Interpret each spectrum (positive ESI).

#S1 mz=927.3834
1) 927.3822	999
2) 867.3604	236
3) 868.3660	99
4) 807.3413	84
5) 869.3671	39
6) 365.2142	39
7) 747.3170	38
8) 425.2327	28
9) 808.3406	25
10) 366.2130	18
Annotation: Precursor loses C2H4O2 to 867.3604, C6H12O6 to 747.3170. Formula: undetermined. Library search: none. Eluted at 353 s.

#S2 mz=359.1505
1) 163.0771	999 = C10H11O2+
2) 105.0345	606 = C7H5O+
3) 121.0302	539 = C7H5O2+
4) 179.0724	440 = C10H11O3+
5) 357.2081	88
6) 180.0716	85
7) 83.0850	84 = C6H11+
8) 164.0725	67
9) 106.0362	59
10) 149.0683	53
Annotation: C20H23O6+; most likely C20H22O6 as [M+H]+. No structure assigned. Class: Benzene and substituted derivatives. A better scan would help confirm this. Eluted at 354 s.

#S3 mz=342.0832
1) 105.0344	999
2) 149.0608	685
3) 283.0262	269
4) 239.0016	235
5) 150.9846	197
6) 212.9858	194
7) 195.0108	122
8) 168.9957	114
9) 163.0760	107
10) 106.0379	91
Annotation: Probably not a sample metabolite as such: calcium adduct ion, CaC17H19N2OCl+. Eluted at 359 s.

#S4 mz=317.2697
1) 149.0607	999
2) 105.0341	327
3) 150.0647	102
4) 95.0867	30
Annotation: C18H37O4+; most likely C18H36O4 as [M+H]+. No structure assigned. Eluted at 373 s.

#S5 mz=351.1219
1) 351.1208	999 = precursor
2) 105.0328	59 = C7H5O+
3) 329.1992	53
4) 163.0776	47 = C10H11O2+
5) 349.2370	45
6) 149.0604	44 = C9H9O2+
7) 311.1877	38
Annotation: Composition C21H19O5+; not identified further. A better scan would help confirm this. Eluted at 380 s.

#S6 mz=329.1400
1) 149.0607	999 = C9H9O2+
2) 163.0767	390 = C10H11O2+
3) 105.0334	307 = C7H5O+
4) 119.0509	295 = C8H7O+
5) 150.0671	66
6) 164.0827	48
7) 120.0540	42
8) 215.0246	31
Annotation: Tentatively 2-(2-benzoyloxyethoxy)ethyl 4-methylbenzoate, Cc1ccc(C(=O)OCCOCCOC(=O)c2ccccc2)cc1 (C19H20O5, [M+H]+). Class: Benzene and substituted derivatives. Eluted at 383 s.
Structure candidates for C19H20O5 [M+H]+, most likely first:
- 61% 2-(2-benzoyloxyethoxy)ethyl 4-methylbenzoate, Cc1ccc(C(=O)OCCOCCOC(=O)c2ccccc2)cc1
- 39% none of these

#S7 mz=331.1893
1) 149.0605	999 = C9H9O2+
2) 105.0344	354 = C7H5O+
3) 163.0768	233 = C10H11O2+
4) 150.0636	116
5) 119.0513	111
6) 331.1859	40 = precursor
7) 106.0381	33
Annotation: Tentatively 2-(2-heptoxyethoxy)ethyl benzoate, CCCCCCCOCCOCCOC(=O)c1ccccc1 (C18H28O4, [M+Na]+). Eluted at 384 s.
Structure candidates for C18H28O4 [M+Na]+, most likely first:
- 58% 2-(2-heptoxyethoxy)ethyl benzoate, CCCCCCCOCCOCCOC(=O)c1ccccc1
- 42% none of these

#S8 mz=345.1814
1) 163.0778	999
2) 345.1812	739 = precursor
3) 105.0333	611 = C7H5O+
4) 289.1184	342 = C11H23NaO5P+
5) 149.0612	184 = C9H9O2+
6) 164.0775	96
7) 233.0581	75 = C7H15NaO5P+
8) 215.0340	47
9) 190.9538	45
10) 106.0382	42
Annotation: C15H31NaO5P+; most likely C15H31O5P as [M+Na]+. No structure assigned. Class: Organic phosphonic acids and derivatives. A better scan would help confirm this. Eluted at 386 s.
Structure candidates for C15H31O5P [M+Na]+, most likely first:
- 33% butyl 3-dibutoxyphosphorylpropanoate, CCCCOC(=O)CCP(=O)(OCCCC)OCCCC
- 5% butyl 2-dibutoxyphosphorylpropanoate, CCCCOC(=O)C(C)P(=O)(OCCCC)OCCCC
- 62% none of these

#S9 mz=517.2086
1) 149.0609	999 = C9H9O2+
2) 150.0644	112
3) 105.0342	109 = C7H5O+
4) 193.0872	43 = C11H13O3+
Annotation: Tentative composition C27H33O10+. Class: Benzene and substituted derivatives. Eluted at 386 s.

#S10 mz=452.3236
1) 155.0718	999 = C8H11O3+
2) 317.1971	480
3) 163.1339	452 = C8H19O3+
4) 89.0621	358
5) 145.1237	341 = C8H17O2+
6) 157.0871	270 = C8H13O3+
7) 173.0811	240 = C8H13O4+
8) 217.1090	221 = C10H17O5+
9) 105.0354	204 = C7H5O+
10) 295.0746	162
Annotation: Tentatively Bis[2-(2-butoxyethoxy)ethyl] hexandioate, CCCCOCCOCCOC(=O)CCCCC(=O)OCCOCCOCCCC (C22H42O8, [M+NH4]+). Eluted at 399 s.
Structure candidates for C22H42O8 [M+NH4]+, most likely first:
- 66% Bis[2-(2-butoxyethoxy)ethyl] hexandioate, CCCCOCCOCCOC(=O)CCCCC(=O)OCCOCCOCCCC
- 5% bis[2-[2-(2-methylpropoxy)ethoxy]ethyl] hexanedioate, CC(C)COCCOCCOC(=O)CCCCC(=O)OCCOCCOCC(C)C
- 29% none of these

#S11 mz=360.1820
1) 163.0765	999 = C10H11O2+
2) 105.0345	862 = C7H5O+
3) 215.0246	143
4) 197.0134	86
5) 164.0802	82
6) 106.0375	57
7) 179.0029	37
Annotation: Tentatively Di(propylene glycol) dibenzoate, CC(COCC(C)OC(=O)c1ccccc1)OC(=O)c1ccccc1 (C20H22O5, [M+NH4]+). Class: Benzene and substituted derivatives. Eluted at 404 s.
Structure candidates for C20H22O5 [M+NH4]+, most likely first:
- 62% Di(propylene glycol) dibenzoate, CC(COCC(C)OC(=O)c1ccccc1)OC(=O)c1ccccc1
- 14% 2-(2-benzoyloxypropoxy)propyl benzoate, CC(COC(=O)c1ccccc1)OCC(C)OC(=O)c1ccccc1
- 6% 2-(1-benzoyloxypropan-2-yloxy)propyl benzoate, CC(COC(=O)c1ccccc1)OC(C)COC(=O)c1ccccc1
- 4% 3-(3-benzoyloxypropoxy)propyl benzoate, O=C(OCCCOCCCOC(=O)c1ccccc1)c1ccccc1
- 14% none of these

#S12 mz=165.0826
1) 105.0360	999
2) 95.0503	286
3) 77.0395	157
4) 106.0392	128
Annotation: Tentative composition C10H11O2+. What was isolated is the M+2 isotope of that ion. Eluted at 407 s.

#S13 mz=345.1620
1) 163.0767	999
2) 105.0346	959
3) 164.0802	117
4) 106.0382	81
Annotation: Tentative composition C20H23O5+. What was isolated is the M+2 isotope of that ion. Eluted at 407 s.

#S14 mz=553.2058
1) 553.2056	999 = precursor
2) 149.0612	473 = C9H9O2+
3) 333.0974	184
4) 431.1692	133
5) 163.0780	100
6) 105.0330	64
7) 106.0514	50
8) 150.0654	34
9) 432.1752	33
10) 334.0964	31
Annotation: C28H34NaO10+; most likely C28H34O10 as [M+Na]+. No structure assigned. Eluted at 407 s.
Structure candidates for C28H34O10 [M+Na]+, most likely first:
- 7% bis[2-(2-benzoyloxyethoxy)ethyl] hexanedioate, O=C(CCCCC(=O)OCCOCCOC(=O)c1ccccc1)OCCOCCOC(=O)c1ccccc1
- 4% O=C(CCC(=O)OCCOCCOC(=O)c1ccccc1)OCCCOCCCOC(=O)c1ccccc1 (in silico)
- 89% none of these

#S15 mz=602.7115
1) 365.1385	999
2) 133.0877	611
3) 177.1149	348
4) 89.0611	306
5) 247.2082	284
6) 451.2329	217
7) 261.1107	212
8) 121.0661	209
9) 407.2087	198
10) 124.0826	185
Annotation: By mass alone: 89.0611 C4H9O2+. Formula: undetermined. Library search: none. Eluted at 412 s.

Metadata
Species: Homo sapiens
Mass spectrometer: maXis
Preparation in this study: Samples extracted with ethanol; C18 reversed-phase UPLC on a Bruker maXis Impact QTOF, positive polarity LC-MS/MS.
Sample: method: C18 RP-UPLC maXis Impact positive mode; clinical group: healthy late preterm infant; material: skin swab
Accession: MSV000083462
